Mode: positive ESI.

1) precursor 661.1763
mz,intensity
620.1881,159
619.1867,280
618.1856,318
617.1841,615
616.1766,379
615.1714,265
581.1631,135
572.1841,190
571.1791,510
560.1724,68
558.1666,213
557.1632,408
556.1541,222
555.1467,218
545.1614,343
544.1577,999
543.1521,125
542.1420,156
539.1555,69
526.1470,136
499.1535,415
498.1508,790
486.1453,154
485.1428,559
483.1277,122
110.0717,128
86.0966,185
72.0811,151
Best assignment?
Losses from the precursor: CH2O2 to 615.1714, C6H8O6 to 485.1428. Low-mass fragments fit 110.0717 C5H8N3+, 86.0966 C5H12N+, 72.0811 C4H10N+. No formula scored well. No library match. RT = 291 s

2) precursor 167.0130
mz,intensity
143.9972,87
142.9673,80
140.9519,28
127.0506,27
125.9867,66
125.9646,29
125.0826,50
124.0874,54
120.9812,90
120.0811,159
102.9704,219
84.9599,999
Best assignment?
Likely calcium adduct ion: CaC5H7N2O2+. Confidence 0.86. RT = 291 s

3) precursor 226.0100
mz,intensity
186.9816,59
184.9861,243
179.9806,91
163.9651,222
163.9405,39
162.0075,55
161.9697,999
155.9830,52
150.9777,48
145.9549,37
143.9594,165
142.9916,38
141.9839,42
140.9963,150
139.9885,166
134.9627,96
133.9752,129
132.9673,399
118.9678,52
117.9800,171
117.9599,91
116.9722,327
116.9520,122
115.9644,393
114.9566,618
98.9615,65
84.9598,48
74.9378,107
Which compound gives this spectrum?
Reads as inorganic or metal-containing ion. Confidence 0.80. RT = 291 s

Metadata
Species: Mus musculus
MS platform: Q Exactive
Study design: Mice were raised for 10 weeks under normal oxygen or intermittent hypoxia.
Sample metadata: material: aorta
Project: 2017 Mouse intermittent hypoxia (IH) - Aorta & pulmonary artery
